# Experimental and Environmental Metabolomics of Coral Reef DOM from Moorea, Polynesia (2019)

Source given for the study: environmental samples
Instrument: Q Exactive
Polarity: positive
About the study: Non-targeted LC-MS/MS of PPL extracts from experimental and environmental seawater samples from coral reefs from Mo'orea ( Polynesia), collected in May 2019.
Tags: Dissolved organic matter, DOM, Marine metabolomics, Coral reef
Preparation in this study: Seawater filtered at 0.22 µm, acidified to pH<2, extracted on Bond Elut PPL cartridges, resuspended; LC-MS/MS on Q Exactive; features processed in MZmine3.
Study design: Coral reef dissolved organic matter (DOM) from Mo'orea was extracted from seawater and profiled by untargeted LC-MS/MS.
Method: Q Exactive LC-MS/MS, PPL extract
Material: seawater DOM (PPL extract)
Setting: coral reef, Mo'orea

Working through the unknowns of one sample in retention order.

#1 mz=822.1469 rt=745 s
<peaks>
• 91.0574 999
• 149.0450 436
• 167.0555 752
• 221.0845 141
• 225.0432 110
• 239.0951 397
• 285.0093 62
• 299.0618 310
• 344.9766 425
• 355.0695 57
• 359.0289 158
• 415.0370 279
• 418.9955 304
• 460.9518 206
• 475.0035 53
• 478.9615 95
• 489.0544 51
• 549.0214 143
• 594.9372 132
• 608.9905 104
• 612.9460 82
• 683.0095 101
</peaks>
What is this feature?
Reads as siloxane background ion. A better scan would help confirm this.

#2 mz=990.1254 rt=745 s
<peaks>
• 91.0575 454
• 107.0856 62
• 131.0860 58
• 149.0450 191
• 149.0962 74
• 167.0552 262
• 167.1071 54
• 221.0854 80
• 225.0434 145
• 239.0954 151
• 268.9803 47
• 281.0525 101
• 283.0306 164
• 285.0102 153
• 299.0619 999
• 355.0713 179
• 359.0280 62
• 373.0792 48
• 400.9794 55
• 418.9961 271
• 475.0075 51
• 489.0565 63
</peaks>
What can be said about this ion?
By mass alone: 167.1071 C10H15O2+, 149.0962 C10H13O+, 149.0450 C5H9O5+, 131.0860 C10H11+, 107.0856 C8H11+.

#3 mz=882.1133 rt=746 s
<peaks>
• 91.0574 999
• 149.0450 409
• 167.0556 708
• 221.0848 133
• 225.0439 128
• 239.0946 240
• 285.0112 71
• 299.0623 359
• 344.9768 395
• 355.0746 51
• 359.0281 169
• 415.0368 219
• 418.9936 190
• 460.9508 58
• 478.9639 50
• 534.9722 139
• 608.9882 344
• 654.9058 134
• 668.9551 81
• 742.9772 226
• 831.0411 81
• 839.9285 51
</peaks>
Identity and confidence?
Reads as siloxane background ion.

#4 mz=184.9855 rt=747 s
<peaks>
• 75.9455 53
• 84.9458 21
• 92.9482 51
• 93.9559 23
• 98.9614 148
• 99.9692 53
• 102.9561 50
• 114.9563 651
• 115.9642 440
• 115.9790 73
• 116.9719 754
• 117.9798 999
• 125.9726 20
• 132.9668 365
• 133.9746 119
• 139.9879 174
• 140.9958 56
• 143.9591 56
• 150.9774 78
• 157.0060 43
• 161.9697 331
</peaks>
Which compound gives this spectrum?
Reads as inorganic or metal-containing ion.

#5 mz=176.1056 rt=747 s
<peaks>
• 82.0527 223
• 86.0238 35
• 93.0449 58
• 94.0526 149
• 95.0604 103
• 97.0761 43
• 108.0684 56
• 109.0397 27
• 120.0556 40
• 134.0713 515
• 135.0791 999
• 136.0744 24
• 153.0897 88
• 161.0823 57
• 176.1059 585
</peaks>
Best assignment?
By mass alone: 161.0823 C8H9N4+, 134.0713 C7H8N3+.

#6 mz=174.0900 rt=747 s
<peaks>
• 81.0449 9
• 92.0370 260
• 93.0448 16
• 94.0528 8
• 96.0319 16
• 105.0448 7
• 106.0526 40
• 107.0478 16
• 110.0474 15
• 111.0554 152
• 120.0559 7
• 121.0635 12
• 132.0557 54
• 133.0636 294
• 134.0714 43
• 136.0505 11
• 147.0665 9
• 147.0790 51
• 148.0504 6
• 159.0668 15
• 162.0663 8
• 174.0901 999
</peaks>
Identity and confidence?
Neutral losses: HCN to 147.0790. By mass alone: 134.0714 C7H8N3+, 132.0557 C7H6N3+.

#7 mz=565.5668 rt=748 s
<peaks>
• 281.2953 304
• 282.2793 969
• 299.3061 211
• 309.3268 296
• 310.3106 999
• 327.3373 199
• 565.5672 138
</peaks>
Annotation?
Likely N-[2-(hexadecanoylamino)ethyl]octadecanamide, CCCCCCCCCCCCCCCCCC(=O)NCCNC(=O)CCCCCCCCCCCCCCC or a close isomer (C36H72N2O2, [M+H]+). Likely class: Fatty Acyls.
Possible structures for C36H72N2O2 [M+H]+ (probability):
N-[2-(hexadecanoylamino)ethyl]octadecanamide, CCCCCCCCCCCCCCCCCC(=O)NCCNC(=O)CCCCCCCCCCCCCCC (73%)
none of these (27%)
Annotated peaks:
281.2953 C18H37N2+
282.2793 C18H36NO+
299.3061 C18H39N2O+
309.3268 C20H41N2+
310.3106 C20H40NO+
327.3373 C20H43N2O+
565.5672 C36H73N2O2+ (precursor)

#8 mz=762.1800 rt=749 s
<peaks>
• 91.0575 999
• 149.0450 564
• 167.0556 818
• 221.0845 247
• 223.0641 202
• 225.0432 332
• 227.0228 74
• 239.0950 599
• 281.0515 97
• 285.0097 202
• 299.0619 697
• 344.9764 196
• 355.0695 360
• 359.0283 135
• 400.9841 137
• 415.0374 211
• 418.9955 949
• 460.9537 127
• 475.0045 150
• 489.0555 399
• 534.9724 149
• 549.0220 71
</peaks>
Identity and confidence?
Reads as siloxane background ion.
